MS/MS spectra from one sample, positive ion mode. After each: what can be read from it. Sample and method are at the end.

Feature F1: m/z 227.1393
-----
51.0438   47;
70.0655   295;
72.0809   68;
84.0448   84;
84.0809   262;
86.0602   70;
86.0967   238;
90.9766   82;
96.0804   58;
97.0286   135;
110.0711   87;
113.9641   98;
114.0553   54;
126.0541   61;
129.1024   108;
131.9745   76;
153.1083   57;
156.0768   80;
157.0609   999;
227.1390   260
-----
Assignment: [M+H]+ of C11H18N2O3, probably pentobarbital, CCCC(C)C1(CC)C(=O)NC(=O)NC1=O. tR 27 s.
Annotated peaks: 70.0655 = C4H8N+ loss of C7H11NO3 | 72.0809 = C4H10N+ loss of C7H9NO3 | 84.0448 = C4H6NO+ loss of C7H13NO2 | 84.0809 = C5H10N+ loss of C6H9NO3 | 86.0602 = C4H8NO+ loss of C7H11NO2 | 86.0967 = C5H12N+ loss of C6H7NO3 | 96.0804 = C6H10N+ loss of C5H9NO3 | 97.0286 = C5H5O2+ loss of C6H14N2O | 114.0553 = C5H8NO2+ loss of C6H11NO | 126.0541 = C6H8NO2+ loss of C5H11NO | 129.1024 = C6H13N2O+ loss of C5H6O2 | 157.0609 = C6H9N2O3+ loss of C5H10 | 227.1390 = C11H19N2O3+ precursor
Candidates for C11H18N2O3 [M+H]+, with the chance of each: pentobarbital, CCCC(C)C1(CC)C(=O)NC(=O)NC1=O, p=0.73 | 5-ethyl-5-pentan-3-yl-1,3-diazinane-2,4,6-trione, CCC(CC)C1(CC)C(=O)NC(=O)NC1=O, p=0.03 | other, p=0.24

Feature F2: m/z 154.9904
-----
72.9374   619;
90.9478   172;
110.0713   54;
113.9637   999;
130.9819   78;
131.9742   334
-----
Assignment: Likely inorganic or metal-containing ion. tR 27 s.

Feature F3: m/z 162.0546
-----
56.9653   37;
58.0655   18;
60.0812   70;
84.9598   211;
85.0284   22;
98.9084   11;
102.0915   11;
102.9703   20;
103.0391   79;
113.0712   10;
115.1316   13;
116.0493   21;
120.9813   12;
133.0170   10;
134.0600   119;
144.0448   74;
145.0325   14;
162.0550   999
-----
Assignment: Likely formula C9H7NO2 ([M+H]+, ion C9H8NO2+). tR 28 s.

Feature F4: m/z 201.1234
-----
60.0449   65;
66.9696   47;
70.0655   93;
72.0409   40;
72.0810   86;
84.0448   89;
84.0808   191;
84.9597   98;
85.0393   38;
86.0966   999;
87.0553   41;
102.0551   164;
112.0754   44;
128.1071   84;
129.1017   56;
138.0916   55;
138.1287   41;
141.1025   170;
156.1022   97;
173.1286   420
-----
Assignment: Likely formula C9H16N2O3 ([M+H]+, ion C9H17N2O3+). Class: Carboxylic acids and derivatives. tR 29 s.
Annotated peaks: 60.0449 = C2H6NO+ loss of C7H11NO2 | 70.0655 = C4H8N+ loss of C5H9NO3 | 72.0810 = C4H10N+ loss of C5H7NO3 | 84.0448 = C4H6NO+ loss of C5H11NO2 | 84.0808 = C5H10N+ loss of C4H7NO3 | 86.0966 = C5H12N+ loss of C4H5NO3 | 87.0553 = C3H7N2O+ loss of C6H10O2 | 102.0551 = C4H8NO2+ loss of C5H9NO | 112.0754 = C6H10NO+ loss of C3H7NO2 | 128.1071 = C7H14NO+ loss of C2H3NO2 | 129.1017 = C6H13N2O+ loss of C3H4O2 | 138.0916 = C8H12NO+ loss of CH5NO2 | 141.1025 = C7H13N2O+ loss of C2H4O2 | 156.1022 = C8H14NO2+ loss of CH3NO | 173.1286 = C8H17N2O2+ loss of CO
Candidates for C9H16N2O3 [M+H]+, with the chance of each: Cyclo-(Ile-Ser), CCC(C)C1NC(=O)C(CO)NC1=O, p=0.15 | CC(C)CC1N=C(O)C(CO)N=C1O, p=0.15 | other, p=0.70

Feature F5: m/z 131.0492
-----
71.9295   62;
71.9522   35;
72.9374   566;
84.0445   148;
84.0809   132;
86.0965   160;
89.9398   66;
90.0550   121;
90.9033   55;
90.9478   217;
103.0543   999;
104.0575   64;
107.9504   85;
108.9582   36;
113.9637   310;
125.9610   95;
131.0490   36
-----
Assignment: Losses from the precursor: CO to 103.0543. Low-mass fragments fit 103.0543 C8H7+, 84.0809 C5H10N+. Formula: undetermined. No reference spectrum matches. tR 30 s.

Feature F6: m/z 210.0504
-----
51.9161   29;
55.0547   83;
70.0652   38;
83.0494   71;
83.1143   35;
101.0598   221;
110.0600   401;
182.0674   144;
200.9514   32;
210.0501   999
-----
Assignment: Low-mass fragments fit 110.0600 C6H8NO+, 83.0494 C5H7O+, 55.0547 C4H7+. Formula: undetermined. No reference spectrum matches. tR 31 s.

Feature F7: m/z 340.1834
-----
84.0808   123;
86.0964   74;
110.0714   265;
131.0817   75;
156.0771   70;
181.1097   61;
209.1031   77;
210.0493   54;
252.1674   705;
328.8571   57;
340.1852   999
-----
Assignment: Best ion formula, uncertain: C14H27N3NaO5+. Another ion of the same compound would help confirm this. tR 32 s.
Annotated peaks: 84.0808 = C5H10N+ | 86.0964 = C5H12N+ | 110.0714 = C5H8N3+ | 131.0817 = C5H11N2O2+ | 156.0771 = C6H10N3O2+ loss of C8H17NaO3 | 210.0493 = C6H9N3NaO4+ loss of C8H18O | 252.1674 = C11H23N3NaO2+ loss of C3H4O3 | 340.1852 = C14H27N3NaO5+ precursor

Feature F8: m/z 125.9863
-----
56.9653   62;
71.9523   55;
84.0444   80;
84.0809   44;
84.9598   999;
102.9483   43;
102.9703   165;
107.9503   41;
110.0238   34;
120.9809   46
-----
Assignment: Reads as calcium adduct ion (CaC3H4NO2+). tR 32 s.

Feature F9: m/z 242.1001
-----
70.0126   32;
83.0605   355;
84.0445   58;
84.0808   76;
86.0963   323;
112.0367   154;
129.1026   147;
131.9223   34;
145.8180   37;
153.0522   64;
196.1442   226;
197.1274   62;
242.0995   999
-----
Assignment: The ion is C9H17NNaO5+. tR 32 s.

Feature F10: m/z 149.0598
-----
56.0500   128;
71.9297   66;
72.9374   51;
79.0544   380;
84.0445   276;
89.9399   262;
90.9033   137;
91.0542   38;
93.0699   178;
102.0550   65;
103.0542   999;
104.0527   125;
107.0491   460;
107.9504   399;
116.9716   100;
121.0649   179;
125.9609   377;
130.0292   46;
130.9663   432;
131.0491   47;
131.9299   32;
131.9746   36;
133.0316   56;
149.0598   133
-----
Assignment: Likely formula C9H8O2 ([M+H]+, ion C9H9O2+). tR 32 s.
Annotated peaks: 79.0544 = C6H7+ loss of C3H2O2 | 93.0699 = C7H9+ loss of C2O2 | 103.0542 = C8H7+ loss of CH2O2 | 107.0491 = C7H7O+ loss of C2H2O | 121.0649 = C8H9O+ loss of CO | 131.0491 = C9H7O+ loss of H2O | 149.0598 = C9H9O2+ precursor

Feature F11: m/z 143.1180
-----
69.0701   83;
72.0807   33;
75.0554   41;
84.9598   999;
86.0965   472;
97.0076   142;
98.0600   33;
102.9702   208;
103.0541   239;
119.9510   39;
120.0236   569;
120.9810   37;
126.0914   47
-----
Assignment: Likely formula C7H14N2O ([M+H]+, ion C7H15N2O+). Much of the strong signal is not assigned to this ion. tR 34 s.

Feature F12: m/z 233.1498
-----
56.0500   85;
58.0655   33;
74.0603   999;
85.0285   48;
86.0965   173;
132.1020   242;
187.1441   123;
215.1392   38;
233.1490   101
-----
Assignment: Likely formula C10H20N2O4 ([M+H]+, ion C10H21N2O4+). Class: Carboxylic acids and derivatives. tR 36 s.
Annotated peaks: 56.0500 = C3H6N+ loss of C7H15NO4 | 74.0603 = C3H8NO+ loss of C7H13NO3 | 85.0285 = C4H5O2+ loss of C6H16N2O2 | 86.0965 = C5H12N+ loss of C5H9NO4 | 132.1020 = C6H14NO2+ loss of C4H7NO2 | 187.1441 = C9H19N2O2+ loss of CH2O2 | 233.1490 = C10H21N2O4+ precursor
Candidates for C10H20N2O4 [M+H]+, with the chance of each: Threonylleucine, CC(C)CC(NC(=O)C(N)C(C)O)C(=O)O, p=0.30 | Thr-Ile, CCC(C)C(NC(=O)C(N)C(C)O)C(=O)O, p=0.10 | other, p=0.60

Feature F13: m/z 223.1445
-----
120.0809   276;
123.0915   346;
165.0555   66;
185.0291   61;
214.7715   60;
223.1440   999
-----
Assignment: The ion is C12H19N2O2+. A better scan would help confirm this. tR 37 s.
Annotated peaks: 120.0809 = C8H10N+ loss of C4H9NO2 | 123.0915 = C7H11N2+ loss of C5H8O2 | 223.1440 = C12H19N2O2+ precursor

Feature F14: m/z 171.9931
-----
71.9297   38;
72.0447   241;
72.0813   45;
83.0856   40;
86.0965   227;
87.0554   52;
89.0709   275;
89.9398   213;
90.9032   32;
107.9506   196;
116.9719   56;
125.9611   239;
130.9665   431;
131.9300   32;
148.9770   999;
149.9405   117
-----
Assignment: Likely inorganic or metal-containing ion. tR 37 s.

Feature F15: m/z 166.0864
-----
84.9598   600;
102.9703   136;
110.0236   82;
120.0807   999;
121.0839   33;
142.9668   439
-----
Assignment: [M+H]+ of C9H11NO2; a weak lead is Phenylalanine, NC(Cc1ccccc1)C(=O)O or something close to it. Much of the strong signal is not assigned to this ion. tR 39 s.

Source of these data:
Sample origin: Rattus
MS platform: Q Exactive
Preparation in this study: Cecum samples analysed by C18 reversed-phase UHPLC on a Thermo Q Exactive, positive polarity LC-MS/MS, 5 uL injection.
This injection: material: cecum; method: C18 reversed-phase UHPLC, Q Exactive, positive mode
Title: SEED - Rat Cecum
